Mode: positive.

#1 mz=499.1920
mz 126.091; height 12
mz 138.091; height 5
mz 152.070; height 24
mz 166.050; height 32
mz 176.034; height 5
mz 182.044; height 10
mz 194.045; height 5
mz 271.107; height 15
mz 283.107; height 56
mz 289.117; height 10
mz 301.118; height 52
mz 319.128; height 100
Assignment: Neutral losses: C6H12O6 to 319.128. Likely formula C22H30N2O11 ([M+H]+, ion C22H31N2O11+). Estimated probability 0.85. RT = 3.0 min

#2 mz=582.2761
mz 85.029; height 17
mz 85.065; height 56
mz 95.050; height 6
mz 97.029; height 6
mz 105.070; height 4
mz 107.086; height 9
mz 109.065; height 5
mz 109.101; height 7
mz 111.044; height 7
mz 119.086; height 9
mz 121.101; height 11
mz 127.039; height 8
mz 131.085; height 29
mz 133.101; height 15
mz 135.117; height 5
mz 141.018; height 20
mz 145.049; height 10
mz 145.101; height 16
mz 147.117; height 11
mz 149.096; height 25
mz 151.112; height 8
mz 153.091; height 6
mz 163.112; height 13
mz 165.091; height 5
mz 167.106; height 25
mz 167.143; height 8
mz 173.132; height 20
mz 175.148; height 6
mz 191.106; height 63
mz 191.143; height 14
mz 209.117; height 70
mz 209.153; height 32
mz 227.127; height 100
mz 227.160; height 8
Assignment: Likely formula C25H40O14 ([M+NH4]+, ion C25H44NO14+). This scan alone may not settle the call. Estimated probability 0.74. RT = 3.1 min

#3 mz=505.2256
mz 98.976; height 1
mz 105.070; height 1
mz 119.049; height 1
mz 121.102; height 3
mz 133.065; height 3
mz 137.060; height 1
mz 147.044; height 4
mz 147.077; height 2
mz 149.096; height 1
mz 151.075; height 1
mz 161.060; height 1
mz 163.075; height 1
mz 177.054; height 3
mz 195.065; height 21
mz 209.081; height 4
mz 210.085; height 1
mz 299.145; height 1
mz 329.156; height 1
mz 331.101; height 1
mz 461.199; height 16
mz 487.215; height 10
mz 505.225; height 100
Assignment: Tentative composition C21H38NaO12+. Estimated probability 0.51. RT = 3.1 min

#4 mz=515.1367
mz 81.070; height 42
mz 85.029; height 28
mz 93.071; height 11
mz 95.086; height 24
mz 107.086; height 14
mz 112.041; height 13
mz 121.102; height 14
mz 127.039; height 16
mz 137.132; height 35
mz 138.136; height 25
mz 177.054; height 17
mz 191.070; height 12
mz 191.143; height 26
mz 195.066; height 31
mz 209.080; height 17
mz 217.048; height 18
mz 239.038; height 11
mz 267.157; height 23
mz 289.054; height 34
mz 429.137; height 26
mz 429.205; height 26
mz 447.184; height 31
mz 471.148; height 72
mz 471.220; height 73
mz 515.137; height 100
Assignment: Neutral losses: CO2 to 471.148, C3H2O3 to 429.137. Likely formula C20H28O14 ([M+Na]+, ion C20H28NaO14+). This scan alone may not settle the call. Estimated probability 0.82. RT = 3.1 min.
Candidates for C20H28O14 [M+Na]+, with the chance of each: 0.12 COC(=O)C1=COC(OC2OC(COC(=O)CC(=O)O)C(O)C(O)C2O)C2C1C(O)CC2(C)O (in silico) | 0.88 none of these

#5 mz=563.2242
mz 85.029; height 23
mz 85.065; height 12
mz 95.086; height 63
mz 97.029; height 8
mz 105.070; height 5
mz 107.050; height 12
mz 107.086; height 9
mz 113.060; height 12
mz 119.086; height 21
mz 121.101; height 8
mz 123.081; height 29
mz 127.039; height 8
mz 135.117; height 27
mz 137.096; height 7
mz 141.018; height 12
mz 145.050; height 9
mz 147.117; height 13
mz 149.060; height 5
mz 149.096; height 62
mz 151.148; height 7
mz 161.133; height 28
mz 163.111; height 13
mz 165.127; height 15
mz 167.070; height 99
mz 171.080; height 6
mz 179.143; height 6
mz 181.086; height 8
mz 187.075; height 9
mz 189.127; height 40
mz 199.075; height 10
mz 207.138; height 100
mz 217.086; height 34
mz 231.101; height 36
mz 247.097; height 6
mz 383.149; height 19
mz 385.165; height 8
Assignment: By mass alone: 149.096 C10H13O+, 123.081 C8H11O+, 95.086 C7H11+. Tentative formulas, best first: C25H40O12P+ (score 0.37, explains 100%); C30H36NaO9+ (score 0.22, explains 100%). RT = 3.1 min

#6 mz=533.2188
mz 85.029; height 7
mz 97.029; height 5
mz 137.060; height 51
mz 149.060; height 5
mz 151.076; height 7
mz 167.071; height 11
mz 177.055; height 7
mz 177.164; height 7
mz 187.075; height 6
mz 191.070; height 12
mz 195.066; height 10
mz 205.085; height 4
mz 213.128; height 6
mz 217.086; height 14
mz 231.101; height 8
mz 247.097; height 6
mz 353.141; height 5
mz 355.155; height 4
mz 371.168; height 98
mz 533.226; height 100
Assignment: Neutral losses: C6H10O5 to 371.168. By mass alone: 167.071 C9H11O3+, 151.076 C9H11O2+, 85.029 C4H5O2+. RT = 3.1 min

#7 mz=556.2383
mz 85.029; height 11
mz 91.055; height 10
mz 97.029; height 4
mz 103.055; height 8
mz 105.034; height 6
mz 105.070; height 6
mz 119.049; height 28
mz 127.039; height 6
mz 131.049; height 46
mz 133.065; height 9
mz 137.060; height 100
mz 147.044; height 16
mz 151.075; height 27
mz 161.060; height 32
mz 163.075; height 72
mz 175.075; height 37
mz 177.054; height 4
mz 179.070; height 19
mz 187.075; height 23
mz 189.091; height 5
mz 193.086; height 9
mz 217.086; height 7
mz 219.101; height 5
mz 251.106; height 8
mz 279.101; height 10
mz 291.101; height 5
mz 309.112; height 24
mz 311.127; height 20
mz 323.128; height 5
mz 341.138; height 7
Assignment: Tentatively COc1cc(C(OC2OC(CO)C(O)C(O)C2O)C(CO)Oc2ccc(C=CCO)cc2OC)ccc1O or a related isomer (C26H34O12, [M+NH4]+). Estimated probability 0.53. RT = 3.1 min.
Candidates for C26H34O12 [M+NH4]+, with the chance of each: 0.30 Citrusin A, COc1cc(C=CCO)ccc1OC(CO)C(O)c1ccc(OC2OC(CO)C(O)C(O)C2O)c(OC)c1 | 0.13 COc1ccc(C(OC2OC(CO)C(O)C(O)C2O)C(CO)Oc2ccc(C=CCO)cc2OC)cc1O | 0.11 COc1cc(C(OC2OC(CO)C(O)C(O)C2O)C(CO)Oc2ccc(C=CCO)cc2OC)ccc1O | 0.07 COc1cc(C(O)C(CO)Oc2ccc(C=CCOC3OC(CO)C(O)C(O)C3O)cc2OC)ccc1O | 0.07 COc1cc(C(O)C(COC2OC(CO)C(O)C(O)C2O)Oc2ccc(C=CCO)cc2OC)ccc1O | 0.32 none of these

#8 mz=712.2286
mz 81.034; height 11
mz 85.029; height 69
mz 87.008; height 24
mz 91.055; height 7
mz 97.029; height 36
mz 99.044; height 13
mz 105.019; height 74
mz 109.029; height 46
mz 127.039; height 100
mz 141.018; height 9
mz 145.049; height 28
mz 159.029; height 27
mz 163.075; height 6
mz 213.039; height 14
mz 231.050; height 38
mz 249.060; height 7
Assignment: Likely formula C28H38O20 ([M+NH4]+, ion C28H42NO20+). Estimated probability 0.88. RT = 3.1 min

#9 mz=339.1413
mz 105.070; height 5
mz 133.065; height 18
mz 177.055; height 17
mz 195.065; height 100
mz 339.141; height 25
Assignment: Tentative composition C15H24NaO7+. This scan alone may not settle the call. Estimated probability 0.73. RT = 3.2 min

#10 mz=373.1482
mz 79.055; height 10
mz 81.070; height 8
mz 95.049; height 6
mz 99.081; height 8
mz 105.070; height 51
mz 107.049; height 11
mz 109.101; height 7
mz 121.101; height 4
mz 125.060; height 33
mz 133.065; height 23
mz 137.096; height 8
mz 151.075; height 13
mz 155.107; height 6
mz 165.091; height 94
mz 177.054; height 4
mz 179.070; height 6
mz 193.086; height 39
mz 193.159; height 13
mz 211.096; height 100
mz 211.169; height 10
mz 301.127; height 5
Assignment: Neutral losses: C6H10O5 to 211.096, C6H12O6 to 193.086. Likely formula C17H24O9 ([M+H]+, ion C17H25O9+). Estimated probability 0.73. RT = 3.2 min

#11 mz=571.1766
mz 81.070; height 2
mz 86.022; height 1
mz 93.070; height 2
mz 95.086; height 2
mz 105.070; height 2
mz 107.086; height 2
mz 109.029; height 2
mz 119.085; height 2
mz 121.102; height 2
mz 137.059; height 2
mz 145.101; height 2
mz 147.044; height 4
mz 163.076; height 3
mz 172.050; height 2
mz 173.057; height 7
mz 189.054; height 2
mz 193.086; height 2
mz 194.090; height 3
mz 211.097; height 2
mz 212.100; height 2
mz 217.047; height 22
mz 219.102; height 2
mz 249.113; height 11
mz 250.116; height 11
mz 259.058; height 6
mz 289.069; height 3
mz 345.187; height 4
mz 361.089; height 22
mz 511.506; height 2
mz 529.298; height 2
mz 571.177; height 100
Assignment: Likely formula C27H32O12 ([M+Na]+, ion C27H32NaO12+). Estimated probability 0.75. RT = 3.3 min.
Candidates for C27H32O12 [M+Na]+, with the chance of each: 0.07 COc1cc(C=CC(=O)OCC2OC(Oc3c(OC)cc(C=CCO)cc3OC)C(O)C(O)C2O)ccc1O (in silico) | 0.04 COc1cc(C=CC(=O)O)ccc1OCC1OC(Oc2c(OC)cc(C=CCO)cc2OC)C(O)C(O)C1O (in silico) | 0.89 none of these

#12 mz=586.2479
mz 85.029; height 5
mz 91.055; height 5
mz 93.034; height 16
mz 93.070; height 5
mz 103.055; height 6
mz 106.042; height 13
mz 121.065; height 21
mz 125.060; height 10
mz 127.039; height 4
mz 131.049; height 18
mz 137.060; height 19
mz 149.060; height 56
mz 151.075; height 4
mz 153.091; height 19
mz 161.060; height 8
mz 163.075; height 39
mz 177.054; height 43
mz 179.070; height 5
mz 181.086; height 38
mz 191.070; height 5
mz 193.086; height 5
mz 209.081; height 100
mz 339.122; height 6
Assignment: Tentatively Citrusin B, COc1cc(C(O)C(CO)Oc2c(OC)cc(C=CCO)cc2OC)ccc1OC1OC(CO)C(O)C(O)C1O or a related isomer (C27H36O13, [M+NH4]+). Estimated probability 0.52. RT = 3.3 min.
Candidates for C27H36O13 [M+NH4]+, with the chance of each: 0.29 Citrusin B, COc1cc(C(O)C(CO)Oc2c(OC)cc(C=CCO)cc2OC)ccc1OC1OC(CO)C(O)C(O)C1O | 0.11 Guaiacylglycerol beta-sinapyl ether 7-O-glucoside, COc1cc(C(OC2OC(CO)C(O)C(O)C2O)C(CO)Oc2c(OC)cc(C=CCO)cc2OC)ccc1O | 0.03 COc1cc(C(O)C(CO)Oc2c(OC)cc(C=CCOC3OC(CO)C(O)C(O)C3O)cc2OC)ccc1O | 0.57 none of these

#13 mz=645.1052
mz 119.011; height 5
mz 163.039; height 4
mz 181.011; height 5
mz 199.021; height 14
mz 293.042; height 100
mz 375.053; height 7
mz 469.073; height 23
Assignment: Neutral losses: C6H8O6 to 469.073. Tentatively O=C(O)C1OC(Oc2cc3oc(-c4ccccc4)cc(=O)c3c(O)c2OC2OC(C(=O)O)C(O)C(O)C2O)C(O)C(O)C1O or a related isomer (C27H26O17, [M+Na]+). Estimated probability 0.50. RT = 3.3 min

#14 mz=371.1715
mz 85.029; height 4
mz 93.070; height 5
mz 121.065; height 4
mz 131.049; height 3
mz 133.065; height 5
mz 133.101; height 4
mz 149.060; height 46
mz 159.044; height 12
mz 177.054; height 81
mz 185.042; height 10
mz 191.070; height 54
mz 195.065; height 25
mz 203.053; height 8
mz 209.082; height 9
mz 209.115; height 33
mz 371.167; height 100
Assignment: By mass alone: 133.101 C10H13+, 121.065 C8H9O+, 93.070 C7H9+. RT = 3.4 min

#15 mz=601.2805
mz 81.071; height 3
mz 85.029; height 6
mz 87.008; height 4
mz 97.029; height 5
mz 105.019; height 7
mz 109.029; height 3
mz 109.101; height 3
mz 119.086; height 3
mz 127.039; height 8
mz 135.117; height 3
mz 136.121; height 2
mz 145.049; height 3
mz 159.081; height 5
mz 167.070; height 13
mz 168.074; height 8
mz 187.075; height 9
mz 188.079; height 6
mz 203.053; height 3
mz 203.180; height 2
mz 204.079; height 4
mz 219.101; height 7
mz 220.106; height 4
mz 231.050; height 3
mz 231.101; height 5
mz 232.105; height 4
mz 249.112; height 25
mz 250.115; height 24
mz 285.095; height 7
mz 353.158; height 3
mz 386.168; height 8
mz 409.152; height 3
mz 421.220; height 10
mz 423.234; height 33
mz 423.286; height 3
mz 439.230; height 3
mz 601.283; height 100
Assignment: Neutral losses: C6H10O5 to 439.230, C6H12O6 to 421.220. Tentative composition C27H46NaO13+. This scan alone may not settle the call. Estimated probability 0.73. RT = 3.4 min

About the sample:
Organism: Stachytarpheta cayennensis
MS platform: Q Exactive
Latitude and longitude as deposited: 21.64 N, 158.06 W
Extract: methanol-water (4:1)
Material: plant
Method: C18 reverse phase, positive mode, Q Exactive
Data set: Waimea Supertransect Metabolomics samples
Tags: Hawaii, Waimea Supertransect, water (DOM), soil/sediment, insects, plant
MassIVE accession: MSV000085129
